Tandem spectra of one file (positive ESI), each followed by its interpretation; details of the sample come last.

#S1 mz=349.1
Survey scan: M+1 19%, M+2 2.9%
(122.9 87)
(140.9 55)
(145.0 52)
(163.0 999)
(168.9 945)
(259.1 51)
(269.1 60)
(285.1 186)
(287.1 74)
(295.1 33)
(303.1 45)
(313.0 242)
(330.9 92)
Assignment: Best ion formula, uncertain: C10H14N4O8P+. The call may need more than this one scan. RT = 48.9 min Collision energy 35.

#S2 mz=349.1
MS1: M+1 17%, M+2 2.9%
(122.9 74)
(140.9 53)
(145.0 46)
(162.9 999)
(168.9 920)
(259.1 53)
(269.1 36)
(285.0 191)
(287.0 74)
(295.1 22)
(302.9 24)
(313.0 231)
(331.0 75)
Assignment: Best ion formula, uncertain: C10H14N4O8P+. The call may need more than this one scan. RT = 49.0 min Collision energy 35.

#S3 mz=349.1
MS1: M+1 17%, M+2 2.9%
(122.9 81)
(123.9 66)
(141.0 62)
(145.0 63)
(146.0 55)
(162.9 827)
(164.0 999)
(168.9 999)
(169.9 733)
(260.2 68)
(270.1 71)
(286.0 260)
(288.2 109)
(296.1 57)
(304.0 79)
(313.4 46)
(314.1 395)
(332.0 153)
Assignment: Best ion formula, uncertain: C10H14N4O8P+. The call may need more than this one scan. RT = 49.0 min Collision energy 35.

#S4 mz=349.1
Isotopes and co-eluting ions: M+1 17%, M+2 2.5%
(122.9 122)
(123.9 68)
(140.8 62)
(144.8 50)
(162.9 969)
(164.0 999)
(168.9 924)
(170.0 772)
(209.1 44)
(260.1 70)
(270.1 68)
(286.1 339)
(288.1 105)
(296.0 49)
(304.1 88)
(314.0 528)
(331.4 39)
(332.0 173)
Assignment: Best ion formula, uncertain: C10H14N4O8P+. The call may need more than this one scan. RT = 49.1 min Collision energy 35.

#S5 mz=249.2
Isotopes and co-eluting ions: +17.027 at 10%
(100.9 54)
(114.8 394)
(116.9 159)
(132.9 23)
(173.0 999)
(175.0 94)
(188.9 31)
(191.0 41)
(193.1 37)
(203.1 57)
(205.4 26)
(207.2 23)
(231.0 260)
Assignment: Best ion formula, uncertain: C13H29O4+. The call may need more than this one scan. RT = 49.1 min Collision energy 35.

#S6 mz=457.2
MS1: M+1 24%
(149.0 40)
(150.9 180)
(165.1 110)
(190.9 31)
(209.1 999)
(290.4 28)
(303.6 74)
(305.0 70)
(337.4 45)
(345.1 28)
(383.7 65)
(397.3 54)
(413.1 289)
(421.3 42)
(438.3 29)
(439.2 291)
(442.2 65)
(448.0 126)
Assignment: Best ion formula, uncertain: C22H33O10+. The call may need more than this one scan. RT = 49.1 min Collision energy 35.

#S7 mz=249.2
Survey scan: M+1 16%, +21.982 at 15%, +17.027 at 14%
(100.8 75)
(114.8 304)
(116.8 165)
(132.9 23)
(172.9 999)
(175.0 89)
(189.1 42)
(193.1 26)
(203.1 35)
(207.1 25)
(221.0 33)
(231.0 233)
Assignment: Best ion formula, uncertain: C13H29O4+. The call may need more than this one scan. RT = 49.2 min Collision energy 35.

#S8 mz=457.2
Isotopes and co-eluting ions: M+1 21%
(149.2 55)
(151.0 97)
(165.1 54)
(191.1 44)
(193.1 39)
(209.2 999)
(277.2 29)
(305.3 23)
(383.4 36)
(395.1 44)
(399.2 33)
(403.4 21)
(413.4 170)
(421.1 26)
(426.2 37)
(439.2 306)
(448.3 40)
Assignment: Best ion formula, uncertain: C22H33O10+. The call may need more than this one scan. RT = 49.2 min Collision energy 35.

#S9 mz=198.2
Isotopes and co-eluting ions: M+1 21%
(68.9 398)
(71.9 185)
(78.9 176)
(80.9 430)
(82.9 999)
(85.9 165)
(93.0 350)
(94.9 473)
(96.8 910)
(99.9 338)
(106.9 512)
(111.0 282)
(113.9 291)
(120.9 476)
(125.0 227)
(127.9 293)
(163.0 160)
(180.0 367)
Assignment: Best ion formula, uncertain: C12H24NO+. The call may need more than this one scan. RT = 49.3 min Collision energy 35.

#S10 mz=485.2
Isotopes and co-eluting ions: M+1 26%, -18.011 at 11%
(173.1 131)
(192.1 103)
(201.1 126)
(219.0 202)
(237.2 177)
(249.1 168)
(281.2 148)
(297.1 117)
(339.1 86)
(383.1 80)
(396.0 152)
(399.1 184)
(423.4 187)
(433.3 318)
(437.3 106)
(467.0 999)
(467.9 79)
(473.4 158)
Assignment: Best ion formula, uncertain: C24H37O10+. The call may need more than this one scan. RT = 49.4 min Collision energy 35.

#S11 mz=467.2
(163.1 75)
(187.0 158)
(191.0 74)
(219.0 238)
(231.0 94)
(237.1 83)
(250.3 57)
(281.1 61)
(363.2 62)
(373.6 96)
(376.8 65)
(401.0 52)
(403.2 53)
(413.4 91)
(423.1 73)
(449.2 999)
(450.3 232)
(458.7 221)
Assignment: Best ion formula, uncertain: C22H36NaO9+. The call may need more than this one scan. RT = 49.4 min Collision energy 35.

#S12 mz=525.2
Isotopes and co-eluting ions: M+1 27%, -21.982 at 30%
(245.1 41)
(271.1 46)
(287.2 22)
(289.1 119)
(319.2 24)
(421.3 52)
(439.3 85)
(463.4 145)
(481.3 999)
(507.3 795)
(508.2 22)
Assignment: Best ion formula, uncertain: C24H38NaO11+. The call may need more than this one scan. RT = 49.5 min Collision energy 35.

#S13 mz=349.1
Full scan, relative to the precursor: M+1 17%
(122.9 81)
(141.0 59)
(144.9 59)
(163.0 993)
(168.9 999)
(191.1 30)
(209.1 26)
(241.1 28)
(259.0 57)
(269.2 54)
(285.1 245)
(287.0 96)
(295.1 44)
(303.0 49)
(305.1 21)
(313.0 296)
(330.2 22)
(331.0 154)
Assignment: Best ion formula, uncertain: C10H14N4O8P+. The call may need more than this one scan. RT = 49.6 min Collision energy 35.

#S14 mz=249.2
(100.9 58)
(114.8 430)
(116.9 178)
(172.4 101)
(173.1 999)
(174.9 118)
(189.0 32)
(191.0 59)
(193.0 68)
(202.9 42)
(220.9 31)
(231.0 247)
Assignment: Best ion formula, uncertain: C13H29O4+. The call may need more than this one scan. RT = 49.7 min Collision energy 35.

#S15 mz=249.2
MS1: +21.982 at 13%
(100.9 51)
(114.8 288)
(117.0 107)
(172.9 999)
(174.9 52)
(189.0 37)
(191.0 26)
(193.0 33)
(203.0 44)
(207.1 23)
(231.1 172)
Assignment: Best ion formula, uncertain: C13H29O4+. The call may need more than this one scan. RT = 49.8 min Collision energy 35.

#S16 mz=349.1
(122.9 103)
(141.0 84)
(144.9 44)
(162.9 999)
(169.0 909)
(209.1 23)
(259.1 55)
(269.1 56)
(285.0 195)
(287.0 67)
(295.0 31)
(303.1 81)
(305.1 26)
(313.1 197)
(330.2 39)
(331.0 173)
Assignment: Best ion formula, uncertain: C10H14N4O8P+. The call may need more than this one scan. RT = 50.0 min Collision energy 35.

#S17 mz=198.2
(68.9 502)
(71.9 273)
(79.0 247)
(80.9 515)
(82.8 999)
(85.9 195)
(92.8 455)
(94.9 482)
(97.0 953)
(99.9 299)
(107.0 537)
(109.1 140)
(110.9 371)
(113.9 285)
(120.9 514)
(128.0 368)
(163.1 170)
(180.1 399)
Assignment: Best ion formula, uncertain: C12H24NO+. The call may need more than this one scan. RT = 50.0 min Collision energy 35.

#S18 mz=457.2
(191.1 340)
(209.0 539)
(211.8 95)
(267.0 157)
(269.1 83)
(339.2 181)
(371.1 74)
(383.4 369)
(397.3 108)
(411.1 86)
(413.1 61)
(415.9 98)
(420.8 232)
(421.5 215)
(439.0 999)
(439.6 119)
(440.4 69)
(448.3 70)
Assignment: Best ion formula, uncertain: C22H33O10+. The call may need more than this one scan. RT = 50.1 min Collision energy 35.

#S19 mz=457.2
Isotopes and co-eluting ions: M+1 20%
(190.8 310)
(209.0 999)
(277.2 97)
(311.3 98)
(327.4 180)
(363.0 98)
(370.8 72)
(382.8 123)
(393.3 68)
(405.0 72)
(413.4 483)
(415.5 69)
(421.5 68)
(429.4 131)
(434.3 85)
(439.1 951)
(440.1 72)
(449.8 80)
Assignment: Best ion formula, uncertain: C22H33O10+. The call may need more than this one scan. RT = 50.1 min Collision energy 35.

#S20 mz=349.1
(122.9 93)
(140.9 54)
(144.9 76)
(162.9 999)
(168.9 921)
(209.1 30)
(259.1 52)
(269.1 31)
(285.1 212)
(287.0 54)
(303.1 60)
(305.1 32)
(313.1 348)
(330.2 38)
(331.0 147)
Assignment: Best ion formula, uncertain: C10H14N4O8P+. The call may need more than this one scan. RT = 50.1 min Collision energy 35.

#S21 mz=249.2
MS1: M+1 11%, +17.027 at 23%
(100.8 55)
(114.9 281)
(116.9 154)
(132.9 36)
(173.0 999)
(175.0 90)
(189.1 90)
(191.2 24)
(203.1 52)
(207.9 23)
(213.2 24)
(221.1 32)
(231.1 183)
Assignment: Best ion formula, uncertain: C13H29O4+. The call may need more than this one scan. RT = 50.2 min Collision energy 35.

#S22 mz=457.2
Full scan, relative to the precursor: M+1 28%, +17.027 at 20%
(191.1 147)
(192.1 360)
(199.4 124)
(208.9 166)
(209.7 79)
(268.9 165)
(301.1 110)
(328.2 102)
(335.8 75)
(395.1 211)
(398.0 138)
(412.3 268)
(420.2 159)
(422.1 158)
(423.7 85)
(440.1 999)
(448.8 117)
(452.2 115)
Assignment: Best ion formula, uncertain: C22H33O10+. The call may need more than this one scan. RT = 50.3 min Collision energy 35.

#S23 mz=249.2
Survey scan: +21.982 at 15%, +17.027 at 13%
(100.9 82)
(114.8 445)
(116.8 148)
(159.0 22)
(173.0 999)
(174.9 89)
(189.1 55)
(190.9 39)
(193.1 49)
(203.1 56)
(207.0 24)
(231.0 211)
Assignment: Best ion formula, uncertain: C13H29O4+. The call may need more than this one scan. RT = 50.7 min Collision energy 35.

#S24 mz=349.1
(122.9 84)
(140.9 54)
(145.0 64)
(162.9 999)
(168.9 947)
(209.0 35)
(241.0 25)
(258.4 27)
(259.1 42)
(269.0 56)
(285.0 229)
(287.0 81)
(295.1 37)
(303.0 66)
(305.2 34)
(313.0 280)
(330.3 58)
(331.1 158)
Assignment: Best ion formula, uncertain: C10H14N4O8P+. The call may need more than this one scan. RT = 50.7 min Collision energy 35.

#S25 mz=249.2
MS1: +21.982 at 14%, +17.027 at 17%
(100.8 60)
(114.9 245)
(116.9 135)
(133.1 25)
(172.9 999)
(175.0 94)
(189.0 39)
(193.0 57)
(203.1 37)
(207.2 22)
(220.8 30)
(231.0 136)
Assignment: Best ion formula, uncertain: C13H29O4+. The call may need more than this one scan. RT = 50.8 min Collision energy 35.

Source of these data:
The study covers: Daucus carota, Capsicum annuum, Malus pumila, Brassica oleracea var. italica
Mass spectrometer: LTQ-FT (Thermo Fisher Scientific)
This injection: organism: Daucus carota; tissue: root; isolate: KDRI2022_SE62_KP003
Title: LC-MS analysis of 15 vegetables and fruits
